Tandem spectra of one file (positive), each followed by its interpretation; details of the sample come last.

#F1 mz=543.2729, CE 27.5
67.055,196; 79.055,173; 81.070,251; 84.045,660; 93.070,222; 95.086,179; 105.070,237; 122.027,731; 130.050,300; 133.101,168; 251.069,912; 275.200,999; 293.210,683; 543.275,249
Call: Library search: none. Candidate ion formulas, none certain: C26H43N2O8S+ (100% of fragment height). Fragments with one fitting formula: 133.101 C10H13+, 130.050 C5H8NO3+, 105.070 C8H9+, 95.086 C7H11+, 93.070 C7H9+, 84.045 C4H6NO+, 81.070 C6H9+, 79.055 C6H7+, 67.055 C5H7+.

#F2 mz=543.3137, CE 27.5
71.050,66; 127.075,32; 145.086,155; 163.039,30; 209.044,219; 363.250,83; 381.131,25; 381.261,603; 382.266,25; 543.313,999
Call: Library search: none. Formula: undetermined. Neutral losses: C6H10O5 to 381.261, C6H12O6 to 363.250. Fragments with one fitting formula: 127.075 C7H11O2+, 71.050 C4H7O+.

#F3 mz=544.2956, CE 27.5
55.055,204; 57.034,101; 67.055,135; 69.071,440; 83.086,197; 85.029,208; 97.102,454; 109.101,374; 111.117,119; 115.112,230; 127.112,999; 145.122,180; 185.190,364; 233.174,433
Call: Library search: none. Candidate ion formulas, none certain: C23H46NO13+ (97% of fragment height). Assuming C23H46NO13+: fragments: 233.174 C12H25O4+, 185.190 C12H25O+, 145.122 C8H17O2+, 127.112 C8H15O+, 115.112 C7H15O+, 111.117 C8H15+, 109.101 C8H13+, 97.102 C7H13+, 85.029 C4H5O2+, 83.086 C6H11+, 69.071 C5H9+, 67.055 C5H7+, 57.034 C3H5O+, 55.055 C4H7+.

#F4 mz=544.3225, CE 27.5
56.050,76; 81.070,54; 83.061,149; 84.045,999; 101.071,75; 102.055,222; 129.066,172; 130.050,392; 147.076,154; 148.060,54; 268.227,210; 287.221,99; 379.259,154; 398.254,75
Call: C26H46N3O9+; most likely C26H45N3O9 as [M+H]+. No structure assigned. Likely class: Carboxylic acids and derivatives.
Peaks: 398.254 = C21H36NO6+; 379.259 = C21H35N2O4+; 287.221 = C16H31O4+; 268.227 = C16H30NO2+; 148.060 = C5H10NO4+; 147.076 = C5H11N2O3+; 130.050 = C5H8NO3+; 129.066 = C5H9N2O2+; 102.055 = C4H8NO2+; 101.071 = C4H9N2O+; 84.045 = C4H6NO+; 83.061 = C4H7N2+; 81.070 = C6H9+; 56.050 = C3H6N+

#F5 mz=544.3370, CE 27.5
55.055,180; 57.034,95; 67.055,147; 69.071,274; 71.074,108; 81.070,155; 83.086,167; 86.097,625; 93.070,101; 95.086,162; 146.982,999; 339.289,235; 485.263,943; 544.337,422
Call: Probably LPC 18:1, C26H52NO7P, as [M+Na]+.
Peaks: 544.337 = C26H52NNaO7P+ precursor; 485.263 = C23H43NaO7P+ loss of C3H9N; 146.982 = C2H5NaO4P+; 95.086 = C7H11+; 93.070 = C7H9+; 86.097 = C5H12N+; 83.086 = C6H11+; 81.070 = C6H9+; 69.071 = C5H9+; 67.055 = C5H7+; 57.034 = C3H5O+; 55.055 = C4H7+

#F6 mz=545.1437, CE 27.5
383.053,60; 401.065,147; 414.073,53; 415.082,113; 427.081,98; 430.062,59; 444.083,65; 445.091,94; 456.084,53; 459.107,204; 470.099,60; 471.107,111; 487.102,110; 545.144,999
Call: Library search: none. Formula: undetermined.

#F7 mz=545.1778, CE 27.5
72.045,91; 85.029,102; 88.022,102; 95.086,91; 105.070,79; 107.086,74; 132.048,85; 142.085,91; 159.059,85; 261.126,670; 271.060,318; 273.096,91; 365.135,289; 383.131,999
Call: Ion formula probably C29H30NaO9+.
Peaks: 365.135 = C20H22NaO5+; 271.060 = C15H11O5+; 261.126 = C17H18NaO+; 107.086 = C8H11+; 105.070 = C8H9+; 95.086 = C7H11+; 85.029 = C4H5O2+

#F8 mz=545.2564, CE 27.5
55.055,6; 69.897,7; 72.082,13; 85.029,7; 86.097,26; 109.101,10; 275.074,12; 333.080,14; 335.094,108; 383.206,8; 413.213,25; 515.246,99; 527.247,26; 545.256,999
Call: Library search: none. Formula: undetermined. Neutral losses: H2O to 527.247, CH2O to 515.246, C5H8O4 to 413.213. Fragments with one fitting formula: 109.101 C8H13+, 86.097 C5H12N+, 85.029 C4H5O2+, 72.082 C4H10N+, 55.055 C4H7+.

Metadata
Study organism: Clematis chinensis
Acquired on: Q Exactive
Study: Reference metabolome of Clematis chinensis, several tissues, redundant spectra removed
